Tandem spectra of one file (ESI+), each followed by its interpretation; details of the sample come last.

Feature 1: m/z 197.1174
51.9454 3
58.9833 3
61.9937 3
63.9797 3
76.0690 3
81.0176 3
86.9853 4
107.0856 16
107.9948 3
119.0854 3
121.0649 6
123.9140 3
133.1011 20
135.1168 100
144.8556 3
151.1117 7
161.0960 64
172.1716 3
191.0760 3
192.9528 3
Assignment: [M+H]+ of C11H16O3, probably Loliolide, CC1(C)CC(O)CC2(C)OC(=O)C=C12. Eluted at 4.6 min.
Structure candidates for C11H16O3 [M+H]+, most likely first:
Loliolide, CC1(C)CC(O)CC2(C)OC(=O)C=C12 (0.78)
8-hydroxy-5,5-dimethyl-4-oxatricyclo[5.2.1.02,6]decan-3-one, CC1(C)OC(=O)C2C3CC(O)C(C3)C21 (0.03)
not listed (0.19)
Fragment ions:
107.0856 C8H11+ (loss of C3H6O3)
121.0649 C8H9O+ (loss of C3H8O2)
133.1011 C10H13+ (loss of CH2O2 + H2O)
135.1168 C10H15+ (loss of CH2O3)
151.1117 C10H15O+ (loss of CH2O2)
161.0960 C11H13O+ (loss of 2 H2O)

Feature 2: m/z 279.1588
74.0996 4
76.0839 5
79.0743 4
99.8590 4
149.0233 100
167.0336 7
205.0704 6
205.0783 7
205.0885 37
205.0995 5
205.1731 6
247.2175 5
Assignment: Likely formula C16H22O4 ([M+H]+, ion C16H23O4+). A better scan would help confirm this. Eluted at 3.4 min.
Structure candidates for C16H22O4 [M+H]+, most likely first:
Dibutyl phthalate, CCCCOC(=O)c1ccccc1C(=O)OCCCC (0.27)
Diisobutyl phthalate, CC(C)COC(=O)c1ccccc1C(=O)OCC(C)C (0.09)
di-sec-butyl phthalate, CCC(C)OC(=O)c1ccccc1C(=O)OC(C)CC (0.03)
MEHP, CCCCC(CC)COC(=O)c1ccccc1C(=O)O (0.03)
not listed (0.58)
Fragment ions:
149.0233 C8H5O3+
167.0336 C8H7O4+

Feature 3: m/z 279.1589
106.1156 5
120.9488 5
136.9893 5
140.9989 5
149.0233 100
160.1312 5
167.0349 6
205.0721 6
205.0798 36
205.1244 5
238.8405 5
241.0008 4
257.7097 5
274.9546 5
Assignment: Likely formula C16H22O4 ([M+H]+, ion C16H23O4+). Class: Benzene and substituted derivatives. A better scan would help confirm this. Eluted at 4.1 min.
Structure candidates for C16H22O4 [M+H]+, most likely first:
Dibutyl phthalate, CCCCOC(=O)c1ccccc1C(=O)OCCCC (0.27)
Diisobutyl phthalate, CC(C)COC(=O)c1ccccc1C(=O)OCC(C)C (0.09)
di-sec-butyl phthalate, CCC(C)OC(=O)c1ccccc1C(=O)OC(C)CC (0.03)
MEHP, CCCCC(CC)COC(=O)c1ccccc1C(=O)O (0.03)
not listed (0.58)
Fragment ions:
149.0233 C8H5O3+
167.0349 C8H7O4+

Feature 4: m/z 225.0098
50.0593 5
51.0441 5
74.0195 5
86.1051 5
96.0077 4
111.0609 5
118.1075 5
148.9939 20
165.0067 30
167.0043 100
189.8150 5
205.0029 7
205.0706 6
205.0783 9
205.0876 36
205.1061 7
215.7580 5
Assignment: Reads as calcium adduct ion (CaC5H13O5S+). Eluted at 3.1 min.

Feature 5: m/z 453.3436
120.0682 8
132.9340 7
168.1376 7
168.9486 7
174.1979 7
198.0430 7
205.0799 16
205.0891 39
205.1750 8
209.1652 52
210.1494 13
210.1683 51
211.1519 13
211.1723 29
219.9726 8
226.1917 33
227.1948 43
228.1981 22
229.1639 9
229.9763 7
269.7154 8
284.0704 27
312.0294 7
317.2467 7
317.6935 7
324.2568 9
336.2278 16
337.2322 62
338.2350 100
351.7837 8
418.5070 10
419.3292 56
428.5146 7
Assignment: Tentative composition C24H45N4O4+. A better scan would help confirm this. Some main peaks are unassigned, so the spectrum may be mixed. Eluted at 2.2 min.

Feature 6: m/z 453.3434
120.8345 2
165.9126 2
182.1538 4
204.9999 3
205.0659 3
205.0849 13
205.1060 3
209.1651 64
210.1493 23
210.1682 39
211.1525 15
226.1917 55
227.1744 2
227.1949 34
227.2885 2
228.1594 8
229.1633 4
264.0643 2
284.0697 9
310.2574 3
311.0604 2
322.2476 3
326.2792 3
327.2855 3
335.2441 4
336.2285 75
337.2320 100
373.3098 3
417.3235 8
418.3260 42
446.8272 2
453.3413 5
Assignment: Tentative composition C24H45N4O4+. A better scan would help confirm this. Eluted at 2.7 min.
Fragment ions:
205.0849 C10H11N3O2+•
209.1651 C12H21N2O+
210.1493 C12H20NO2+
226.1917 C12H24N3O+
228.1594 C12H22NO3+
335.2441 C18H31N4O2+
336.2285 C18H30N3O3+
417.3235 C24H41N4O2+ (loss of 2 H2O)
453.3413 precursor

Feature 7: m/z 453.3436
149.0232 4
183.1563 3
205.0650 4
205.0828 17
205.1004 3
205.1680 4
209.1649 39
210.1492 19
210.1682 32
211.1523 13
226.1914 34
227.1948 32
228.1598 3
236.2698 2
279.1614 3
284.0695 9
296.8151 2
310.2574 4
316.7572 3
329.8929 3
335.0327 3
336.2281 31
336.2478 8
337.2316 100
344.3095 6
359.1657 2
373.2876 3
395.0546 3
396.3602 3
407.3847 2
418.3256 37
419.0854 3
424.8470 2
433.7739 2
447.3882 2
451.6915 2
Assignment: Tentative composition C24H45N4O4+. A better scan would help confirm this. Some main peaks are unassigned, so the spectrum may be mixed. Eluted at 2.7 min.

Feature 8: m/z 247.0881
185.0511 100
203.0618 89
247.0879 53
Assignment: Ranked ion formulas (unconfirmed): C14H16O2P+ (86% of fragment height). Eluted at 4.8 min.

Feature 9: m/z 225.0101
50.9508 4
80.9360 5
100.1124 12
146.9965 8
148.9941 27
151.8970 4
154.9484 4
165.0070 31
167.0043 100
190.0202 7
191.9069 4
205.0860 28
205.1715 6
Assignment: Reads as calcium adduct ion (CaC5H13O5S+). Eluted at 2.6 min.

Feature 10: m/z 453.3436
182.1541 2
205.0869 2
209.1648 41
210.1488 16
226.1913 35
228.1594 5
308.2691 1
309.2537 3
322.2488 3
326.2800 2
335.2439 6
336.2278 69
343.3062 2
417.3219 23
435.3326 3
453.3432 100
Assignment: Tentative composition C24H45N4O4+. Eluted at 2.6 min.
Fragment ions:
209.1648 C12H21N2O+
210.1488 C12H20NO2+
226.1913 C12H24N3O+
228.1594 C12H22NO3+
309.2537 C18H33N2O2+
335.2439 C18H31N4O2+
336.2278 C18H30N3O3+
417.3219 C24H41N4O2+ (loss of 2 H2O)
435.3326 C24H43N4O3+ (loss of H2O)
453.3432 precursor

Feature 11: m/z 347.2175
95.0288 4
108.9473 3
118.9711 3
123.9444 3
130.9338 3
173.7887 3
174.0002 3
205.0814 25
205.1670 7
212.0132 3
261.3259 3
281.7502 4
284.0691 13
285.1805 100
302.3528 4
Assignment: Ranked ion formulas (unconfirmed): C16H31N2O6+ (42% of fragment height). Eluted at 4.1 min.

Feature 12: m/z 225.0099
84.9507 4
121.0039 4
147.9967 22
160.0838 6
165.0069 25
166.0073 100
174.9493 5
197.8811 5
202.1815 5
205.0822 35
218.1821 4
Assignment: Tentative composition C7H10KN2O2S+. A better scan would help confirm this. Eluted at 2.6 min.

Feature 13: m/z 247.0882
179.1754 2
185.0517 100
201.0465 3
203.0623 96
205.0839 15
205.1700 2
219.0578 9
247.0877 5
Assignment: Ranked ion formulas (unconfirmed): C14H16O2P+ (53% of fragment height). Eluted at 4.3 min.

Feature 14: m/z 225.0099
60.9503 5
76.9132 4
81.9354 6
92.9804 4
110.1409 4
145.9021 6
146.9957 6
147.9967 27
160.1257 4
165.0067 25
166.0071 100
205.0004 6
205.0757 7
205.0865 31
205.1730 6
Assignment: Tentative composition C7H10KN2O2S+. A better scan would help confirm this. Eluted at 2.6 min.

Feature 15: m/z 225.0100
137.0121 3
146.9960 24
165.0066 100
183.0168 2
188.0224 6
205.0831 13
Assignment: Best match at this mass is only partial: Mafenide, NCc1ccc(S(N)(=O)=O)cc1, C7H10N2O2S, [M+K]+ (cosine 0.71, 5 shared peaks). Eluted at 4.0 min.

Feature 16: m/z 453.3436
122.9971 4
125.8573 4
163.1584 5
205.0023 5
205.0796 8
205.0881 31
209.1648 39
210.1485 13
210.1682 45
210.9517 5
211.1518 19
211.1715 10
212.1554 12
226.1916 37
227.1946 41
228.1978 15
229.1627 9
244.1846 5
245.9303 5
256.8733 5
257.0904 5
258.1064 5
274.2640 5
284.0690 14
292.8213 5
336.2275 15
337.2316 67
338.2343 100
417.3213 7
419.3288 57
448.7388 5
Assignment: Tentative composition C24H45N4O4+. A better scan would help confirm this. Eluted at 2.2 min.

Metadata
Sample origin: Chlorella sorokiniana
Mass spectrometer: LTQ Orbitrap
Extract: butanol
Material: culture
Title: Thesis - Chapter 3: Extraction Solvent
